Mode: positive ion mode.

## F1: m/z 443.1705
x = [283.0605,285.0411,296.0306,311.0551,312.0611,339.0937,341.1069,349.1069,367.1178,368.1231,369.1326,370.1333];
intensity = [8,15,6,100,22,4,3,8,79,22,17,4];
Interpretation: Likely formula C24H26O8 ([M+H]+, ion C24H27O8+). Likely class: Benzopyrans. Estimated probability 0.88. RT = 360 s.
Annotated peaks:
- m/z 369.1326 C21H21O6+ (loss of C3H6O2)
- m/z 367.1178 C21H19O6+ (loss of C3H8O2)
- m/z 349.1069 C21H17O5+ (loss of C3H10O3)
- m/z 311.0551 C17H11O6+
- m/z 283.0605 C16H11O5+
Candidates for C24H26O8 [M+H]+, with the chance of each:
- 0.12 COc1c(O)cc2oc3cc4c(c(O)c3c(=O)c2c1CC=C(C)C)C(O)C(C(C)(C)O)O4
- 0.88 other

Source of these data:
Source given for the study: food metagenome
Mass spectrometer: maXis
Run details: setting: solid material, frozen; food category: food_source_plant; material: mangosteen; extract: ethanol-water (19:1); method: C18 reverse phase UHPLC, ESI positive, Bruker maXis impact HD
Study: GFOP - Food - Beverage - Data set 1
Repository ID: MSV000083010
